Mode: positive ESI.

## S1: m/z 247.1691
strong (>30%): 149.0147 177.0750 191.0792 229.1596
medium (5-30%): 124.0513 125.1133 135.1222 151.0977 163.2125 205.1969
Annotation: Ion formula probably C16H23O2+. Some main peaks are unassigned, so the spectrum may be mixed. Retention time: 898 s.

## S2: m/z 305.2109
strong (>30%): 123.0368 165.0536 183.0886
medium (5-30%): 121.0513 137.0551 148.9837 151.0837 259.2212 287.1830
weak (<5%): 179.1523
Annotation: The ion is C19H29O3+. This scan alone may not settle the call. Some main peaks are unassigned, so the spectrum may be mixed. Retention time: 907 s.

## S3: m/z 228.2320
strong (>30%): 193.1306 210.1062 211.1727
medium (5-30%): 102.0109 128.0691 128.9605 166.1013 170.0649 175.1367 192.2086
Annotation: The ion is C14H30NO+. This scan alone may not settle the call. Retention time: 919 s.

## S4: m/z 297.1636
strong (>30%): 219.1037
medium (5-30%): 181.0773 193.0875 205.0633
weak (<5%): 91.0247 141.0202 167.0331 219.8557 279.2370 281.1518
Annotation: The ion is C23H21+. This scan alone may not settle the call. Some main peaks are unassigned, so the spectrum may be mixed. Retention time: 921 s.

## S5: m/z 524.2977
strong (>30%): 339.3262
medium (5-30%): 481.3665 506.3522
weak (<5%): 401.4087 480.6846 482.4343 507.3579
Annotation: Ion formula probably C24H47NO9P+. Retention time: 926 s.
Fragment ions: 339.3262 = C22H43O2+

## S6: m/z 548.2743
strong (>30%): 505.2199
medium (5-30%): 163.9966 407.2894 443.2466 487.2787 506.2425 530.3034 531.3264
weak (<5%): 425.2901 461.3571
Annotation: A weak lead: LPE 22:6, C27H44NO7P, [M+Na]+. This scan alone may not settle the call. Retention time: 951 s.
Fragment ions: 505.2199 = C24H37NNaO7P+•

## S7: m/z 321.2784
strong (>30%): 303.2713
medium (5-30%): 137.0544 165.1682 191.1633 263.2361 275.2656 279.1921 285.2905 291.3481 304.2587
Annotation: Ion formula probably C21H37O2+. Retention time: 954 s.

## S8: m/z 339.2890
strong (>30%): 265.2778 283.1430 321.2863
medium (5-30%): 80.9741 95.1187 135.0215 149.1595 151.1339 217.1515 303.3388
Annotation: The ion is C21H39O3+. This scan alone may not settle the call. Some main peaks are unassigned, so the spectrum may be mixed. Retention time: 959 s.

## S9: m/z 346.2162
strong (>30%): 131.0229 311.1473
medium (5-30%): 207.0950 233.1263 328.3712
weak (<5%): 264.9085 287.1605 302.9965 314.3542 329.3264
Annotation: Ion formula probably C24H28NO+. This scan alone may not settle the call. Some main peaks are unassigned, so the spectrum may be mixed. Retention time: 966 s.

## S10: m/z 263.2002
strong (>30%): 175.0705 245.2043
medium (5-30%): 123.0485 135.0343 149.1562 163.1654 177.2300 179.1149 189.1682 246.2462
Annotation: The ion is C17H27O2+. This scan alone may not settle the call. Some main peaks are unassigned, so the spectrum may be mixed. Retention time: 969 s.

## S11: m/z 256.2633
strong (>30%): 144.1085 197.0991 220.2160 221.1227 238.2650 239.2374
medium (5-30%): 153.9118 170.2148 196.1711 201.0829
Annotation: Ion formula probably C16H34NO+. Retention time: 972 s.

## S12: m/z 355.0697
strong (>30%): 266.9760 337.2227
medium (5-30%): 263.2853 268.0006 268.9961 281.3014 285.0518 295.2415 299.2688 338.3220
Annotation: Likely siloxane background ion. This scan alone may not settle the call. Retention time: 990 s.

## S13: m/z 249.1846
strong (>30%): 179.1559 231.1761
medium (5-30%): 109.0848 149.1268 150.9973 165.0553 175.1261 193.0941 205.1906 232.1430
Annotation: The ion is C16H25O2+. This scan alone may not settle the call. Some main peaks are unassigned, so the spectrum may be mixed. Retention time: 1009 s.

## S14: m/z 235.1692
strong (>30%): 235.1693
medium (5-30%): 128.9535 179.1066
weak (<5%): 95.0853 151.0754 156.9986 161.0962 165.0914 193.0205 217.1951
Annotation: Likely formula C15H22O2 ([M+H]+, ion C15H23O2+). Retention time: 1016 s.

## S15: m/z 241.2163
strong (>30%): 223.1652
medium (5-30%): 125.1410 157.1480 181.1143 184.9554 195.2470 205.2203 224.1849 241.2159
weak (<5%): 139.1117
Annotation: Ion formula probably C15H29O2+. This scan alone may not settle the call. Some main peaks are unassigned, so the spectrum may be mixed. Retention time: 1023 s.

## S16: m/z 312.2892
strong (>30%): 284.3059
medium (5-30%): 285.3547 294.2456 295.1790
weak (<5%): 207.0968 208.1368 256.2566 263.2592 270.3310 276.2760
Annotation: Ion formula probably C19H38NO2+. Some main peaks are unassigned, so the spectrum may be mixed. Retention time: 1025 s.

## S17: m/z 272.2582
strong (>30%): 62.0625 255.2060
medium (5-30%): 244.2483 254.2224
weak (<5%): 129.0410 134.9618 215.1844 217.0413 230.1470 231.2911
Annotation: Ion formula probably C16H34NO2+. Some main peaks are unassigned, so the spectrum may be mixed. Retention time: 1039 s.

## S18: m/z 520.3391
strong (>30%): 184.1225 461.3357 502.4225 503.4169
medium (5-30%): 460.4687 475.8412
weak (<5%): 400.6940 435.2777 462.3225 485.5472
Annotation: The ion is C26H51NO7P+. This scan alone may not settle the call. Some main peaks are unassigned, so the spectrum may be mixed. Retention time: 1053 s.

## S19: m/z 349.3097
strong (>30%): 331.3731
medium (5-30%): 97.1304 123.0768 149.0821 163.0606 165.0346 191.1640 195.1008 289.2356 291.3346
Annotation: The ion is C23H41O2+. This scan alone may not settle the call. Retention time: 1062 s.

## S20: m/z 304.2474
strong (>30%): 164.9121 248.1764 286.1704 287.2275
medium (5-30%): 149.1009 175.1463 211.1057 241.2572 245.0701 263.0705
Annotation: Ion formula probably C16H34NO4+. This scan alone may not settle the call. Some main peaks are unassigned, so the spectrum may be mixed. Retention time: 1069 s.

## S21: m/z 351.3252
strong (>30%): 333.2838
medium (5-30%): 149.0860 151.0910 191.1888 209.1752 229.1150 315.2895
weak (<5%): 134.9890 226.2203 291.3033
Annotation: Ion formula probably C23H43O2+. This scan alone may not settle the call. Some main peaks are unassigned, so the spectrum may be mixed. Retention time: 1070 s.

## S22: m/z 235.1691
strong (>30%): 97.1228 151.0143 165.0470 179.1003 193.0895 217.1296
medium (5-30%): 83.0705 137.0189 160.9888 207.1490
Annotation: The ion is C15H23O2+. This scan alone may not settle the call. Some main peaks are unassigned, so the spectrum may be mixed. Retention time: 1075 s.

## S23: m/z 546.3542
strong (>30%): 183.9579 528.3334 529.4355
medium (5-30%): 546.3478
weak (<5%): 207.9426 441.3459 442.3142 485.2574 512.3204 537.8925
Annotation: The ion is C28H53NO7P+. This scan alone may not settle the call. Some main peaks are unassigned, so the spectrum may be mixed. Retention time: 1079 s.

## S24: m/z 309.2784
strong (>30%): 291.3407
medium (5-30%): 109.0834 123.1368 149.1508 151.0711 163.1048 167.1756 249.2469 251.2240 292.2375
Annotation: The ion is C20H37O2+. This scan alone may not settle the call. Some main peaks are unassigned, so the spectrum may be mixed. Retention time: 1082 s.

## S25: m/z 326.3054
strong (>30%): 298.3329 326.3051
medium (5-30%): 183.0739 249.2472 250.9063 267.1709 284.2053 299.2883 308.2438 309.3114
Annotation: Ion formula probably C20H40NO2+. Some main peaks are unassigned, so the spectrum may be mixed. Retention time: 1087 s.

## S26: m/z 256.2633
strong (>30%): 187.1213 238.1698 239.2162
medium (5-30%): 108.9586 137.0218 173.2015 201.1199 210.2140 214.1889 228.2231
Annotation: Ion formula probably C16H34NO+. This scan alone may not settle the call. Retention time: 1098 s.

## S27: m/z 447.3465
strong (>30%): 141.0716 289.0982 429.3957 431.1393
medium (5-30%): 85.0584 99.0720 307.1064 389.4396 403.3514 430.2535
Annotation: Ion formula probably C28H47O4+. Some main peaks are unassigned, so the spectrum may be mixed. Retention time: 1109 s.

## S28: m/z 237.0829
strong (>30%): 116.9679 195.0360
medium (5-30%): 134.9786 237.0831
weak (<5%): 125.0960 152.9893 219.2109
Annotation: Likely calcium adduct ion: CaC8H21O3S+. Retention time: 1112 s.

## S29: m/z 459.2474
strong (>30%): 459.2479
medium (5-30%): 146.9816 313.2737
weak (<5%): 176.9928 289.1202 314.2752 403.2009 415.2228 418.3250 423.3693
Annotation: Tentatively C=COP(=O)(O)OCC(O)COC(=O)CCCCCCCCCCCCCCC or a related isomer (C21H41O7P, [M+Na]+). Likely class: Glycerophospholipids. Retention time: 1113 s.
Fragment ions: 459.2479 = precursor; 313.2737 = C19H37O3+; 146.9816 = C2H5NaO4P+
Ranked candidates for C21H41O7P [M+Na]+: C=COP(=O)(O)OCC(O)COC(=O)CCCCCCCCCCCCCCC: 0.25; CCCCCCCCCCCCCCCC(=O)OCC(O)COP1(=O)OCCO1 (in silico): 0.10; none of these: 0.65

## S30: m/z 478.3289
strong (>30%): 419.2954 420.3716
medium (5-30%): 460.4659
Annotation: The ion is C24H49NO6P+. This scan alone may not settle the call. Retention time: 1123 s.

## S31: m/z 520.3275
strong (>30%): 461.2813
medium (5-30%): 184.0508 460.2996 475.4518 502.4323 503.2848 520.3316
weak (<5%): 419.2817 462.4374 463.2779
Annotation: Ion formula probably C24H50NNaO7P+. The selected precursor is its M+2 isotope peak. Retention time: 1131 s.

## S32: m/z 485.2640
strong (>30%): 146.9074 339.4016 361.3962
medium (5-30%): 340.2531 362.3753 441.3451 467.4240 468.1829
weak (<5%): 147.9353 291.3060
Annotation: Ion formula probably C23H43NaO7P+. This scan alone may not settle the call. Some main peaks are unassigned, so the spectrum may be mixed. Retention time: 1133 s.

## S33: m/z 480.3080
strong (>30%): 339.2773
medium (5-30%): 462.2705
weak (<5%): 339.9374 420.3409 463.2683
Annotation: A weak lead: LPE 18:1, C23H46NO7P, [M+H]+. Retention time: 1152 s.

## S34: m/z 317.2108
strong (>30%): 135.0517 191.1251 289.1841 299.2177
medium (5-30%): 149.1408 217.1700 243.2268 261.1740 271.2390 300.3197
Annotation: The ion is C20H29O3+. This scan alone may not settle the call. Retention time: 1170 s.

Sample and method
Organism or sample type: Homo sapiens
Mass spectrometer: LTQ Orbitrap Velos
Sample metadata: material: Calu-3 2B4 cells; method: lipidomics, positive mode; treatment: MERS-CoV expressing RFP infection; time: 0 hours
Title: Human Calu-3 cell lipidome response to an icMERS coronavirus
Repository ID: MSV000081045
